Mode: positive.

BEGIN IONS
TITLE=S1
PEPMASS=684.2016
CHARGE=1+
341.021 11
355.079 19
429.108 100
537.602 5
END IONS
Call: Reads as siloxane background ion. This scan alone may not settle the call. Estimated probability 0.93. Observed at 3445 s.

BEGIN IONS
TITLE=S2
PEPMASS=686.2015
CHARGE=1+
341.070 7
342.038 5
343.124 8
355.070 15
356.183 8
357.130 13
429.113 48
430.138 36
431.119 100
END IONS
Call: Reads as siloxane background ion. This scan alone may not settle the call. Estimated probability 0.93. Observed at 2896 s.

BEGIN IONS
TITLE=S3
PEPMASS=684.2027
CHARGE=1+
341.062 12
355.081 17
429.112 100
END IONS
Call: Reads as siloxane background ion. This scan alone may not settle the call. Estimated probability 0.93. Observed at 3020 s.

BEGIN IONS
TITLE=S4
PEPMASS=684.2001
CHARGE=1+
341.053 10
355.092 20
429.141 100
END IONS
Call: Reads as siloxane background ion. This scan alone may not settle the call. Estimated probability 0.93. Observed at 3359 s.

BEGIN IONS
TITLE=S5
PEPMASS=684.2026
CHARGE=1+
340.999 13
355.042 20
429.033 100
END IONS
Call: Reads as siloxane background ion. This scan alone may not settle the call. Estimated probability 0.93. Observed at 2900 s.

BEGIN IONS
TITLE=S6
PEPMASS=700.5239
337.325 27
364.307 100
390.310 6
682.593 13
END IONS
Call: Best ion formula, uncertain: C39H75NO7P+. This scan alone may not settle the call. Observed at 3342 s.

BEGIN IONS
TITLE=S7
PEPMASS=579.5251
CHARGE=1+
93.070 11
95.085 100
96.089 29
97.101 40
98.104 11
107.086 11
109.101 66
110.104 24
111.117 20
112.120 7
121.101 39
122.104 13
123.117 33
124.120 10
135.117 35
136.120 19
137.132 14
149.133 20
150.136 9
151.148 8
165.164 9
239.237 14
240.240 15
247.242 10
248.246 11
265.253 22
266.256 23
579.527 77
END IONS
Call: Best ion formula, uncertain: C37H69O4+. Observed at 2903 s.

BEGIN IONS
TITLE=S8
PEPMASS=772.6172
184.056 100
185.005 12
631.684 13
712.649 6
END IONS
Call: Best ion formula, uncertain: C44H87NO7P+. This scan alone may not settle the call. Some main peaks are unassigned, so the spectrum may be mixed. Observed at 3479 s.

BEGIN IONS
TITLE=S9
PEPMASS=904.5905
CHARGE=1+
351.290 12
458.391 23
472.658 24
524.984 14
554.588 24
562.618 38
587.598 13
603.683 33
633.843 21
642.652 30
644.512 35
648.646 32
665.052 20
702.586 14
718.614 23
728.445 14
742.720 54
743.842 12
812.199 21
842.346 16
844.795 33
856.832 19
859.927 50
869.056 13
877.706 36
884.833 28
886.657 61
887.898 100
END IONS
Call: Best ion formula, uncertain: C47H87NO13P+. Observed at 3028 s.

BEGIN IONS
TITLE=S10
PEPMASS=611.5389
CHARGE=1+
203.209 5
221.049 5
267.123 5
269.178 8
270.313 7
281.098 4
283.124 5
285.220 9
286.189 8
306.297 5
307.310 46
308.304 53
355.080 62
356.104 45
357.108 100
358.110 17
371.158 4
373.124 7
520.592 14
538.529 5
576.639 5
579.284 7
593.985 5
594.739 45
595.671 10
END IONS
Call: Best ion formula, uncertain: C41H71O3+. This scan alone may not settle the call. Some main peaks are unassigned, so the spectrum may be mixed. Observed at 3499 s.

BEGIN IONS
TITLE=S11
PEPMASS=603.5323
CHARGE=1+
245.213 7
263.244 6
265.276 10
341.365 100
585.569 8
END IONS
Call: The ion is C39H71O4+. This scan alone may not settle the call. Observed at 3110 s.

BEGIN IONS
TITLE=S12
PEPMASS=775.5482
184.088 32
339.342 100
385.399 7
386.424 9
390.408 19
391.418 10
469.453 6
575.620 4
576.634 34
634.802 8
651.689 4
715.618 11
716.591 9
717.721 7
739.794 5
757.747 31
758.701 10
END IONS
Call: Best ion formula, uncertain: C42H80O10P+. This scan alone may not settle the call. Some main peaks are unassigned, so the spectrum may be mixed. Observed at 2805 s.

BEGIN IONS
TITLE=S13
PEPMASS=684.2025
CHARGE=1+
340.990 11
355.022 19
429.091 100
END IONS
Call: Reads as siloxane background ion. This scan alone may not settle the call. Estimated probability 0.93. Observed at 2835 s.

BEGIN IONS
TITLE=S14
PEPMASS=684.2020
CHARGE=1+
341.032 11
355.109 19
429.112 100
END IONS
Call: Reads as siloxane background ion. This scan alone may not settle the call. Estimated probability 0.93. Observed at 3093 s.

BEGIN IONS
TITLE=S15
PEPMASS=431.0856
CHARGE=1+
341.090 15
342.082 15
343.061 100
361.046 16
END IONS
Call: Ranked ion formulas (unconfirmed): C15H19N4O9S+ 0.20. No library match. Observed at 3017 s.

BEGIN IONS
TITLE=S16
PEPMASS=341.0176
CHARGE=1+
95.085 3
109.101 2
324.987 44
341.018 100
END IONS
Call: Ranked ion formulas (unconfirmed): C14H14ClN2O2S2+ 0.52. If right, neutral C14H13ClN2O2S2, [M+H]+. If C14H14ClN2O2S2+: fragment formulas: 324.987 C13H10ClN2O2S2+, 95.085 C7H11+. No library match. Observed at 3030 s.

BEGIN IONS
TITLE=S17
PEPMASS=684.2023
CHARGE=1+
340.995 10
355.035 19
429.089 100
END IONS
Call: Reads as siloxane background ion. This scan alone may not settle the call. Estimated probability 0.93. Observed at 2959 s.

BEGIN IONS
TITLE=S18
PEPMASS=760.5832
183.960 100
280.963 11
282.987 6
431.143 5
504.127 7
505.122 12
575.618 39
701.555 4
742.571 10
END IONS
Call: Best ion formula, uncertain: C42H83NO8P+. This scan alone may not settle the call. Some main peaks are unassigned, so the spectrum may be mixed. Observed at 2902 s.

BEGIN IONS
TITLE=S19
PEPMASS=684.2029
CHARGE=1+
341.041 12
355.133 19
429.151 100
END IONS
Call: Reads as siloxane background ion. This scan alone may not settle the call. Estimated probability 0.93. Observed at 3235 s.

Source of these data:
Source: Homo sapiens
Instrument: LTQ Orbitrap Velos
Preparation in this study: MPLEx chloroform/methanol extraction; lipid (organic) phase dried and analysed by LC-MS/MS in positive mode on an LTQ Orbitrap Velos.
Run details: time: 3 hours; treatment: mock infection; method: lipidomics, positive mode; material: Calu-3 2B4 cells
Title: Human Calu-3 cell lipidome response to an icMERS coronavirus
